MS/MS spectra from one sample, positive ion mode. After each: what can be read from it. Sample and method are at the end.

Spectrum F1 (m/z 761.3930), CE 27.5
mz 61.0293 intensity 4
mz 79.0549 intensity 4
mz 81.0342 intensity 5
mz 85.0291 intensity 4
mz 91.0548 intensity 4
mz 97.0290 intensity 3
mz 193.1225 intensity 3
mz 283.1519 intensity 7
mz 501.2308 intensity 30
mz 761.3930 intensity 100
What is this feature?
C35H62NaO16+; most likely C35H62O16 as [M+Na]+. No structure assigned. Confidence 0.75.
Annotated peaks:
m/z 761.3930 C35H62NaO16+ precursor
m/z 501.2308 C22H38NaO11+
m/z 283.1519 C13H24NaO5+
m/z 193.1225 C12H17O2+
m/z 97.0290 C5H5O2+
m/z 91.0548 C7H7+
m/z 85.0291 C4H5O2+
m/z 81.0342 C5H5O+
m/z 79.0549 C6H7+
m/z 61.0293 C2H5O2+

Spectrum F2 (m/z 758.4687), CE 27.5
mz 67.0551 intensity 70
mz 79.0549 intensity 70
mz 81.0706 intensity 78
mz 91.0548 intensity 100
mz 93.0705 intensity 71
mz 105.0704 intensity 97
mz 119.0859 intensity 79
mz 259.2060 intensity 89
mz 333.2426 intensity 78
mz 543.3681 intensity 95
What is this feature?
C39H68NO13+; most likely C39H64O13 as [M+NH4]+. No structure assigned. Confidence 0.81.
Annotated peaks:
m/z 333.2426 C21H33O3+
m/z 259.2060 C18H27O+
m/z 119.0859 C9H11+
m/z 105.0704 C8H9+
m/z 93.0705 C7H9+
m/z 91.0548 C7H7+
m/z 81.0706 C6H9+
m/z 79.0549 C6H7+
m/z 67.0551 C5H7+

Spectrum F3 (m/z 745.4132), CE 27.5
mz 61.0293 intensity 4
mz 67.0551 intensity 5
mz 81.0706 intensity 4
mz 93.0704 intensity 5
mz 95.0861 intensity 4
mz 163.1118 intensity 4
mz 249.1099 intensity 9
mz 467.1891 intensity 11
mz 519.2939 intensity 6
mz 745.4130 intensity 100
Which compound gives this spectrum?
C39H62NaO12+; most likely C39H62O12 as [M+Na]+. No structure assigned. Confidence 0.78.
Annotated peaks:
m/z 745.4130 C39H62NaO12+ precursor
m/z 467.1891 C21H32NaO10+
m/z 249.1099 C12H18NaO4+
m/z 163.1118 C11H15O+
m/z 95.0861 C7H11+
m/z 93.0704 C7H9+
m/z 81.0706 C6H9+
m/z 67.0551 C5H7+
m/z 61.0293 C2H5O2+

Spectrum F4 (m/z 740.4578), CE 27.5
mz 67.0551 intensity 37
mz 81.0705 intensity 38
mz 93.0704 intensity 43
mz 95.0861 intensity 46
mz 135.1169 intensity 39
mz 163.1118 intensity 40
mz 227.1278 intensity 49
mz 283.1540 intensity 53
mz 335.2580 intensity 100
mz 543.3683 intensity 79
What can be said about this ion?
Tentative composition C39H66NO12+. Confidence 0.64.
Annotated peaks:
m/z 543.3683 C33H51O6+
m/z 335.2580 C21H35O3+
m/z 283.1540 C15H23O5+
m/z 227.1278 C12H19O4+
m/z 163.1118 C11H15O+
m/z 135.1169 C10H15+
m/z 95.0861 C7H11+
m/z 93.0704 C7H9+
m/z 81.0705 C6H9+
m/z 67.0551 C5H7+

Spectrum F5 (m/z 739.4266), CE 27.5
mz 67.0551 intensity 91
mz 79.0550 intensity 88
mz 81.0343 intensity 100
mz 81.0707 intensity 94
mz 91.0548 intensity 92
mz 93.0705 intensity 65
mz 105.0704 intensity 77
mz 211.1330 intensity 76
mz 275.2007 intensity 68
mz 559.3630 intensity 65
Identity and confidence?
Tentative composition C39H63O13+. Confidence 0.55.
Annotated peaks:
m/z 559.3630 C33H51O7+
m/z 275.2007 C18H27O2+
m/z 211.1330 C12H19O3+
m/z 105.0704 C8H9+
m/z 93.0705 C7H9+
m/z 91.0548 C7H7+
m/z 81.0707 C6H9+
m/z 81.0343 C5H5O+
m/z 79.0550 C6H7+
m/z 67.0551 C5H7+

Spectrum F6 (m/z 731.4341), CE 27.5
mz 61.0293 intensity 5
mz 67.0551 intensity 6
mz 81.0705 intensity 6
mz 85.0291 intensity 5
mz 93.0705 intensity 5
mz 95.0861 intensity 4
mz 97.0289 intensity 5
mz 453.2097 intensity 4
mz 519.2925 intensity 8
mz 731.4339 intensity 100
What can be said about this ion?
C39H64NaO11+; most likely C39H64O11 as [M+Na]+. No structure assigned. Confidence 0.81.
Annotated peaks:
m/z 731.4339 C39H64NaO11+ precursor
m/z 519.2925 C27H44NaO8+
m/z 453.2097 C21H34NaO9+
m/z 97.0289 C5H5O2+
m/z 95.0861 C7H11+
m/z 93.0705 C7H9+
m/z 85.0291 C4H5O2+
m/z 81.0705 C6H9+
m/z 67.0551 C5H7+
m/z 61.0293 C2H5O2+

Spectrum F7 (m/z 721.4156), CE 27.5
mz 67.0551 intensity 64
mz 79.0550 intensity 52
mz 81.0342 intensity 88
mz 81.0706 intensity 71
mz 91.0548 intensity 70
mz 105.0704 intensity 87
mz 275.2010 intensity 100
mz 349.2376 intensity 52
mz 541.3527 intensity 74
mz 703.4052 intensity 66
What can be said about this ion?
C39H61O12+; most likely C39H60O12 as [M+H]+. No structure assigned. Confidence 0.75.
Annotated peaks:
m/z 703.4052 C39H59O11+ (H2O lost)
m/z 541.3527 C33H49O6+
m/z 349.2376 C21H33O4+
m/z 275.2010 C18H27O2+
m/z 105.0704 C8H9+
m/z 91.0548 C7H7+
m/z 81.0706 C6H9+
m/z 81.0342 C5H5O+
m/z 79.0550 C6H7+
m/z 67.0551 C5H7+

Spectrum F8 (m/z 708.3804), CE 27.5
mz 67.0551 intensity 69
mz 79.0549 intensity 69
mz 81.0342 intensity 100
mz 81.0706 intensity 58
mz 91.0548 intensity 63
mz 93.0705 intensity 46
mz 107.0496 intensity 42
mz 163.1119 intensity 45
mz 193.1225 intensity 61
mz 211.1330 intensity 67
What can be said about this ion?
C33H58NO15+; most likely C33H54O15 as [M+NH4]+. No structure assigned. Confidence 0.85.
Annotated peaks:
m/z 211.1330 C12H19O3+
m/z 193.1225 C12H17O2+
m/z 163.1119 C11H15O+
m/z 107.0496 C7H7O+
m/z 93.0705 C7H9+
m/z 91.0548 C7H7+
m/z 81.0706 C6H9+
m/z 81.0342 C5H5O+
m/z 79.0549 C6H7+
m/z 67.0551 C5H7+

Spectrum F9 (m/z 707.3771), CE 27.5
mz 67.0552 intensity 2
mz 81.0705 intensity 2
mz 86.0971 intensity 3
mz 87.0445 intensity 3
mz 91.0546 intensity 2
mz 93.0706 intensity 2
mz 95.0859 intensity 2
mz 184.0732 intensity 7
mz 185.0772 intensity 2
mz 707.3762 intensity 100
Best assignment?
Low-mass fragments fit 95.0859 C7H11+, 93.0706 C7H9+, 91.0546 C7H7+, 87.0445 C4H7O2+, 86.0971 C5H12N+, 81.0705 C6H9+.

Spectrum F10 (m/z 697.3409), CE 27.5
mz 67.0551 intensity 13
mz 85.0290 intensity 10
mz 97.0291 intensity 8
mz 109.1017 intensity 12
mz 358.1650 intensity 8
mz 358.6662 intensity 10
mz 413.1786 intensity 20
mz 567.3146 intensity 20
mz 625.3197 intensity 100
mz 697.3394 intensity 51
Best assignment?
Low-mass fragments fit 109.1017 C8H13+, 97.0291 C5H5O2+, 85.0290 C4H5O2+, 67.0551 C5H7+. Ranked ion formulas (unconfirmed): C33H54NaO14+ (score 0.15, explains 87%).

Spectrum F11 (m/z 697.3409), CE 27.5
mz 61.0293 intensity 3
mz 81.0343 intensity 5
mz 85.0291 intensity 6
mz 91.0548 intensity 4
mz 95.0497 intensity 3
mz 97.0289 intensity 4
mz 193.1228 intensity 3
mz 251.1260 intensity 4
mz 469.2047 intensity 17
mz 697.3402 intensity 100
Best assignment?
Tentatively the lipid MGDG 24:4;O4 (C33H54O14, [M+Na]+). Confidence 0.52.
Annotated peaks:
m/z 697.3402 C33H54NaO14+ precursor
m/z 469.2047 C21H34NaO10+
m/z 251.1260 C12H20NaO4+
m/z 193.1228 C12H17O2+
m/z 97.0289 C5H5O2+
m/z 95.0497 C6H7O+
m/z 91.0548 C7H7+
m/z 85.0291 C4H5O2+
m/z 81.0343 C5H5O+
m/z 61.0293 C2H5O2+

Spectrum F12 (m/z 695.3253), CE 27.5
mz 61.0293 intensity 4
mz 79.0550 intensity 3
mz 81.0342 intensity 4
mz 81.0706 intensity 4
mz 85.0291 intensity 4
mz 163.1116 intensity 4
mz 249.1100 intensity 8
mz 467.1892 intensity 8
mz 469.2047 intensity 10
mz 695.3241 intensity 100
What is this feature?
Tentative composition C33H52NaO14+. Confidence 0.56.
Annotated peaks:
m/z 695.3241 C33H52NaO14+ precursor
m/z 469.2047 C21H34NaO10+
m/z 467.1892 C21H32NaO10+
m/z 249.1100 C12H18NaO4+
m/z 163.1116 C11H15O+
m/z 85.0291 C4H5O2+
m/z 81.0706 C6H9+
m/z 81.0342 C5H5O+
m/z 79.0550 C6H7+
m/z 61.0293 C2H5O2+

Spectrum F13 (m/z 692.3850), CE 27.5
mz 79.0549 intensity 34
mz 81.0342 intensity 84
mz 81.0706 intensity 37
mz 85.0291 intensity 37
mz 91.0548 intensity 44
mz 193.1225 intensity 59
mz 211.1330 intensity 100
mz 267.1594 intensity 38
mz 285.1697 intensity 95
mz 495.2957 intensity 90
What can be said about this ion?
Tentatively the lipid MGDG 24:4;O4 (C33H54O14, [M+NH4]+). Confidence 0.56.
Annotated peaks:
m/z 495.2957 C27H43O8+
m/z 285.1697 C15H25O5+
m/z 267.1594 C15H23O4+
m/z 211.1330 C12H19O3+
m/z 193.1225 C12H17O2+
m/z 91.0548 C7H7+
m/z 85.0291 C4H5O2+
m/z 81.0706 C6H9+
m/z 81.0342 C5H5O+
m/z 79.0549 C6H7+

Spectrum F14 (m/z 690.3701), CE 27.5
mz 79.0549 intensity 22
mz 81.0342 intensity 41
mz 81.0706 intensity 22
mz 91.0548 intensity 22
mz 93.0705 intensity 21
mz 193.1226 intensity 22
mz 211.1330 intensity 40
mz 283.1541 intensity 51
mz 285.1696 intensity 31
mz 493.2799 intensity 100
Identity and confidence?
Tentatively the lipid MGDG 24:5;O4 (C33H52O14, [M+NH4]+). Confidence 0.52.
Annotated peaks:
m/z 493.2799 C27H41O8+
m/z 285.1696 C15H25O5+
m/z 283.1541 C15H23O5+
m/z 211.1330 C12H19O3+
m/z 193.1226 C12H17O2+
m/z 93.0705 C7H9+
m/z 91.0548 C7H7+
m/z 81.0706 C6H9+
m/z 81.0342 C5H5O+
m/z 79.0549 C6H7+

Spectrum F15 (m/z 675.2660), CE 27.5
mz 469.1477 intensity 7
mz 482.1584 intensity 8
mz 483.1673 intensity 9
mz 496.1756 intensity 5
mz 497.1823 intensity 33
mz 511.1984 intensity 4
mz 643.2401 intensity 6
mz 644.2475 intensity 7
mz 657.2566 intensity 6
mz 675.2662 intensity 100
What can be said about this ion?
Losses from the precursor: H2O to 657.2566, CH4O to 643.2401. Ranked ion formulas (unconfirmed): C32H40FN4O11+ (score 0.81, explains 100%); C35H39N4O10+ (score 0.19, explains 100%). If right, neutral C32H39FN4O11, [M+H]+. If C32H40FN4O11+: peaks explained: 657.2566 C32H38FN4O10+, 643.2401 C31H36FN4O10+.

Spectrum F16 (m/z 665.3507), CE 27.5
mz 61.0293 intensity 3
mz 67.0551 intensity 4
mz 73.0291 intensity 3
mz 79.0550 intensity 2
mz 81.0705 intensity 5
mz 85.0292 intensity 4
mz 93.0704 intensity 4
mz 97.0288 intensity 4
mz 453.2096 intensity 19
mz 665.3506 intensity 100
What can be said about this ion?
C33H54NaO12+; most likely C33H54O12 as [M+Na]+. No structure assigned. Confidence 0.78.
Annotated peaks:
m/z 665.3506 C33H54NaO12+ precursor
m/z 453.2096 C21H34NaO9+
m/z 97.0288 C5H5O2+
m/z 93.0704 C7H9+
m/z 85.0292 C4H5O2+
m/z 81.0705 C6H9+
m/z 79.0550 C6H7+
m/z 73.0291 C3H5O2+
m/z 67.0551 C5H7+
m/z 61.0293 C2H5O2+

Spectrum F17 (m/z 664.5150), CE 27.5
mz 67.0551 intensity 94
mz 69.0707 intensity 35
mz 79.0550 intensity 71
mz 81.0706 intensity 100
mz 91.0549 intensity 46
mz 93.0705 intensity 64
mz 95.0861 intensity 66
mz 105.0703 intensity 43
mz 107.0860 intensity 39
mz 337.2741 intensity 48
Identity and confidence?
Tentative composition C39H70NO7+.
Annotated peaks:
m/z 337.2741 C21H37O3+
m/z 107.0860 C8H11+
m/z 105.0703 C8H9+
m/z 95.0861 C7H11+
m/z 93.0705 C7H9+
m/z 91.0549 C7H7+
m/z 81.0706 C6H9+
m/z 79.0550 C6H7+
m/z 69.0707 C5H9+
m/z 67.0551 C5H7+

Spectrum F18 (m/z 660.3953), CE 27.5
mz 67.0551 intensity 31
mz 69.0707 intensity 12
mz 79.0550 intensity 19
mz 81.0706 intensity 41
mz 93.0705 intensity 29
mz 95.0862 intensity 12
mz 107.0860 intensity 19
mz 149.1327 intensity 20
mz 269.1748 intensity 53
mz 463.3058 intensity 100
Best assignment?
C33H58NO12+; most likely C33H54O12 as [M+NH4]+. No structure assigned. Confidence 0.81.
Annotated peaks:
m/z 463.3058 C27H43O6+
m/z 269.1748 C15H25O4+
m/z 149.1327 C11H17+
m/z 107.0860 C8H11+
m/z 95.0862 C7H11+
m/z 93.0705 C7H9+
m/z 81.0706 C6H9+
m/z 79.0550 C6H7+
m/z 69.0707 C5H9+
m/z 67.0551 C5H7+

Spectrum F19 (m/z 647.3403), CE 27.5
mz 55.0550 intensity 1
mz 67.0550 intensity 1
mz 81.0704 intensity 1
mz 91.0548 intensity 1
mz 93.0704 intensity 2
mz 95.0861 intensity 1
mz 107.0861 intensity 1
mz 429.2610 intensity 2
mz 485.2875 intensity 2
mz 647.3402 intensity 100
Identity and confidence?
C33H52NaO11+; most likely C33H52O11 as [M+Na]+. No structure assigned. Confidence 0.77.
Annotated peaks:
m/z 647.3402 C33H52NaO11+ precursor
m/z 485.2875 C27H42NaO6+
m/z 429.2610 C24H38NaO5+
m/z 107.0861 C8H11+
m/z 95.0861 C7H11+
m/z 93.0704 C7H9+
m/z 91.0548 C7H7+
m/z 81.0704 C6H9+
m/z 67.0550 C5H7+
m/z 55.0550 C4H7+

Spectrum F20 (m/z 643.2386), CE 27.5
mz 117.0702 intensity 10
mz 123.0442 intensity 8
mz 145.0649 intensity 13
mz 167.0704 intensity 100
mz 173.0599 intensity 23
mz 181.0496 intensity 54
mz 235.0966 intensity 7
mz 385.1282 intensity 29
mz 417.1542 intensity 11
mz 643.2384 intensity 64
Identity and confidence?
C33H39O13+; most likely C33H38O13 as [M+H]+. No structure assigned. Likely class: Furanoid lignans. Confidence 0.74.
Annotated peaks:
m/z 643.2384 C33H39O13+ precursor
m/z 417.1542 C22H25O8+
m/z 385.1282 C21H21O7+
m/z 235.0966 C13H15O4+
m/z 181.0496 C9H9O4+
m/z 173.0599 C11H9O2+
m/z 167.0704 C9H11O3+
m/z 145.0649 C10H9O+
m/z 123.0442 C7H7O2+
m/z 117.0702 C9H9+

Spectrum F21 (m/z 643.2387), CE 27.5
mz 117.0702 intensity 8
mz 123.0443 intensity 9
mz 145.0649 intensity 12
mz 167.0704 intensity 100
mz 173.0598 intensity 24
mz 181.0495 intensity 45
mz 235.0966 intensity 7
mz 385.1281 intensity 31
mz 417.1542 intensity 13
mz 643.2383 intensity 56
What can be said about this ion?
C33H39O13+; most likely C33H38O13 as [M+H]+. No structure assigned. Confidence 0.74.
Annotated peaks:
m/z 643.2383 C33H39O13+ precursor
m/z 417.1542 C22H25O8+
m/z 385.1281 C21H21O7+
m/z 235.0966 C13H15O4+
m/z 181.0495 C9H9O4+
m/z 173.0598 C11H9O2+
m/z 167.0704 C9H11O3+
m/z 145.0649 C10H9O+
m/z 123.0443 C7H7O2+
m/z 117.0702 C9H9+

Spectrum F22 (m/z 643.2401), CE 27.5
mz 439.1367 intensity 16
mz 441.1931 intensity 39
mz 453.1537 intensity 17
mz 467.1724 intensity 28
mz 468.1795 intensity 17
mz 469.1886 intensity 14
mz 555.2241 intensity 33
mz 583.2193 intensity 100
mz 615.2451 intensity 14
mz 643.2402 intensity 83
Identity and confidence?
C34H35N4O9+; most likely C34H34N4O9 as [M+H]+. No structure assigned. Confidence 0.80.
Annotated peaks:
m/z 643.2402 C34H35N4O9+ precursor
m/z 615.2451 C33H35N4O8+ (CO lost)
m/z 583.2193 C32H31N4O7+ (C2H4O2 lost)
m/z 555.2241 C31H31N4O6+ (C3H4O3 lost)
m/z 439.1367 C22H21N3O7+•

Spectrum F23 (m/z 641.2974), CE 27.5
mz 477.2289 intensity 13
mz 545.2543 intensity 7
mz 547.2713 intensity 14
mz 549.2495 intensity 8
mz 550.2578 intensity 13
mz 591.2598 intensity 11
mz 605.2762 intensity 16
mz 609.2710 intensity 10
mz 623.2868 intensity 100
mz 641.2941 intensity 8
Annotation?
C36H41N4O7+; most likely C36H40N4O7 as [M+H]+. No structure assigned. Confidence 0.87.
Annotated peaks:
m/z 641.2941 C36H41N4O7+ precursor
m/z 623.2868 C36H39N4O6+ (H2O lost)
m/z 609.2710 C35H37N4O6+ (CH4O lost)
m/z 605.2762 C36H37N4O5+ (2 H2O lost)
m/z 591.2598 C35H35N4O5+ (CH6O2 lost)
m/z 549.2495 C33H33N4O4+ (C3H8O3 lost)

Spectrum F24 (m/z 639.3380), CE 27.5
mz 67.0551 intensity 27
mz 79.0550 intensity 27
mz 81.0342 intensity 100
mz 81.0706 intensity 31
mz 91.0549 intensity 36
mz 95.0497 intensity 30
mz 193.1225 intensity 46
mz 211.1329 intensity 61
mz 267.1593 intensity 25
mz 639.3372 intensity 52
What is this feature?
Tentative composition C33H51O12+. Confidence 0.81.
Annotated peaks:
m/z 639.3372 C33H51O12+ precursor
m/z 267.1593 C15H23O4+
m/z 211.1329 C12H19O3+
m/z 193.1225 C12H17O2+
m/z 95.0497 C6H7O+
m/z 91.0549 C7H7+
m/z 81.0706 C6H9+
m/z 81.0342 C5H5O+
m/z 79.0550 C6H7+
m/z 67.0551 C5H7+

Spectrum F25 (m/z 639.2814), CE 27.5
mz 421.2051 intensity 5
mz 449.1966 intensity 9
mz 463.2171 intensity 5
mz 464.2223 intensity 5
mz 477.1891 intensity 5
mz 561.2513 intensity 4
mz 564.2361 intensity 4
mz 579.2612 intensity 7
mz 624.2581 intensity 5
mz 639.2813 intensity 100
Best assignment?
C36H39N4O7+; most likely C36H38N4O7 as [M+H]+. No structure assigned. Confidence 0.81.
Annotated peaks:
m/z 639.2813 C36H39N4O7+ precursor
m/z 624.2581 C35H36N4O7+•
m/z 579.2612 C34H35N4O5+ (C2H4O2 lost)
m/z 564.2361 C33H32N4O5+•
m/z 561.2513 C34H33N4O4+ (C2H6O3 lost)
m/z 477.1891 C26H27N3O6+•
m/z 464.2223 C31H30NO3+
m/z 463.2171 C34H27N2+

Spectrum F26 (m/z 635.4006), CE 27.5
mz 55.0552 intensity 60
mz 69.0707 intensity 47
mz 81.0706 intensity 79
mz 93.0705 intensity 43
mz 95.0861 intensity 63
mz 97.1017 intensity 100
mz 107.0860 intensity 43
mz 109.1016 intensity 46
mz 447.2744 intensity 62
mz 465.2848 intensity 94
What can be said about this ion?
Low-mass fragments fit 109.1016 C8H13+, 107.0860 C8H11+, 97.1017 C7H13+, 95.0861 C7H11+, 93.0705 C7H9+, 81.0706 C6H9+, 69.0707 C5H9+.

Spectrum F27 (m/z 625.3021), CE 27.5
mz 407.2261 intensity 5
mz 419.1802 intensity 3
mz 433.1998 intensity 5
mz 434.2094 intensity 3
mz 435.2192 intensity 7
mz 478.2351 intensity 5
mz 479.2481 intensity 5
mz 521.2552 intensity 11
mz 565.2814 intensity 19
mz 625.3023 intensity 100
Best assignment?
Losses from the precursor: C2H4O2 to 565.2814.

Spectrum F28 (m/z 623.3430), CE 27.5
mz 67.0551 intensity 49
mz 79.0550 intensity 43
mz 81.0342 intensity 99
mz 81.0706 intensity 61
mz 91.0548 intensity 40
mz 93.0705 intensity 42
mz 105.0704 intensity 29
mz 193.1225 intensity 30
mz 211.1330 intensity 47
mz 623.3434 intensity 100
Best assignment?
Tentative composition C33H51O11+. Confidence 0.56.
Annotated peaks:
m/z 623.3434 C33H51O11+ precursor
m/z 211.1330 C12H19O3+
m/z 193.1225 C12H17O2+
m/z 105.0704 C8H9+
m/z 93.0705 C7H9+
m/z 91.0548 C7H7+
m/z 81.0706 C6H9+
m/z 81.0342 C5H5O+
m/z 79.0550 C6H7+
m/z 67.0551 C5H7+

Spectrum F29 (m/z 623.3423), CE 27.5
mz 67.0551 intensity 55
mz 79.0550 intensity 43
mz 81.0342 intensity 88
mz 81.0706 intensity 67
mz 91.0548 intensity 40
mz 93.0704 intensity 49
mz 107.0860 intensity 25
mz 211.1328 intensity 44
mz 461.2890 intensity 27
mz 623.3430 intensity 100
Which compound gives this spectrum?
Tentative composition C33H51O11+. Confidence 0.56.
Annotated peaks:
m/z 623.3430 C33H51O11+ precursor
m/z 461.2890 C27H41O6+
m/z 211.1328 C12H19O3+
m/z 107.0860 C8H11+
m/z 93.0704 C7H9+
m/z 91.0548 C7H7+
m/z 81.0706 C6H9+
m/z 81.0342 C5H5O+
m/z 79.0550 C6H7+
m/z 67.0551 C5H7+

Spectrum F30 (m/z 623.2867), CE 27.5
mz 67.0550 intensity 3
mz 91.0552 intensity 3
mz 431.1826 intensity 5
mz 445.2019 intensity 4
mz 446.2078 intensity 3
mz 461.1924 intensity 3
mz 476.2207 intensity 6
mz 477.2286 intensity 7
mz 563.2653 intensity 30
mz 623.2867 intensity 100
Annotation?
C36H39N4O6+; most likely C36H38N4O6 as [M+H]+. No structure assigned. Likely class: Tetrapyrroles and derivatives. Confidence 0.74.
Annotated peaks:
m/z 623.2867 C36H39N4O6+ precursor
m/z 563.2653 C34H35N4O4+ (C2H4O2 lost)
m/z 446.2078 C26H28N3O4+
m/z 91.0552 C7H7+
m/z 67.0550 C5H7+
Chance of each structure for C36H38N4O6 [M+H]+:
C=Cc1c(C)c2cc3nc(cc4nc(cc5[nH]c(cc1[nH]2)c(C)c5C(C)OC(C)=O)C(C)=C4CCC(=O)O)C(CCC(=O)O)=C3C: 6%
C=Cc1c(C)c2cc3nc(cc4nc(cc5[nH]c(cc1[nH]2)c(C)c5CCC(=O)O)C(CCC(=O)O)=C4C)C(C)=C3C(C)OC(C)=O: 6%
not listed: 88%

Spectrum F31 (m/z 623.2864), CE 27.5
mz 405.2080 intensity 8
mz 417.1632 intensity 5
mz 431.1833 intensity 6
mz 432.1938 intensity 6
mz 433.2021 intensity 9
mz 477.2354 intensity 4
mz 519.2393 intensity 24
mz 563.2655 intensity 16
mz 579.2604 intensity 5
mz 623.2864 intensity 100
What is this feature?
Tentative composition C36H39N4O6+. Confidence 0.51.
Annotated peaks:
m/z 623.2864 C36H39N4O6+ precursor
m/z 579.2604 C34H35N4O5+ (C2H4O lost)
m/z 563.2655 C34H35N4O4+ (C2H4O2 lost)
m/z 519.2393 C32H31N4O3+
m/z 477.2354 C35H29N2+
m/z 431.1833 C25H25N3O4+•
m/z 417.1632 C33H21+

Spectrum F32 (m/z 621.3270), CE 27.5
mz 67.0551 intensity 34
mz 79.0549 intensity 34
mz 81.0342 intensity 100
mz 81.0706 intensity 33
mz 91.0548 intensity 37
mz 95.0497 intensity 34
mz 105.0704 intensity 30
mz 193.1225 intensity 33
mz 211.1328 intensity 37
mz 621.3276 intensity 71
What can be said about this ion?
Tentative composition C33H49O11+. Confidence 0.77.
Annotated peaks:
m/z 621.3276 C33H49O11+ precursor
m/z 211.1328 C12H19O3+
m/z 193.1225 C12H17O2+
m/z 105.0704 C8H9+
m/z 95.0497 C6H7O+
m/z 91.0548 C7H7+
m/z 81.0706 C6H9+
m/z 81.0342 C5H5O+
m/z 79.0549 C6H7+
m/z 67.0551 C5H7+

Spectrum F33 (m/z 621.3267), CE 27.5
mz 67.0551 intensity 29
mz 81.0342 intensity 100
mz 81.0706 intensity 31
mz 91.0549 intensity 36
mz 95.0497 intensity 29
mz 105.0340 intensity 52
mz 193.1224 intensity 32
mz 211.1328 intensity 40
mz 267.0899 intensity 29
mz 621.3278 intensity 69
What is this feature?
Tentative composition C33H49O11+. Confidence 0.77.
Annotated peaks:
m/z 621.3278 C33H49O11+ precursor
m/z 211.1328 C12H19O3+
m/z 193.1224 C12H17O2+
m/z 105.0340 C7H5O+
m/z 95.0497 C6H7O+
m/z 91.0549 C7H7+
m/z 81.0706 C6H9+
m/z 81.0342 C5H5O+
m/z 67.0551 C5H7+

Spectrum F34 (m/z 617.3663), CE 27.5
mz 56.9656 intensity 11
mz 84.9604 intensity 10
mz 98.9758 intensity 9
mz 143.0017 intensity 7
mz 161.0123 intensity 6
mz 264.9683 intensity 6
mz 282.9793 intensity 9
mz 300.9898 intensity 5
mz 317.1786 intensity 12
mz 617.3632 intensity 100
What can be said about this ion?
No confident match or formula.

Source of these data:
Organism listed for the study: Salix chienii
Mass spectrometer: Q Exactive
Study: Reference metabolome of Salix chienii, several tissues, redundant spectra removed
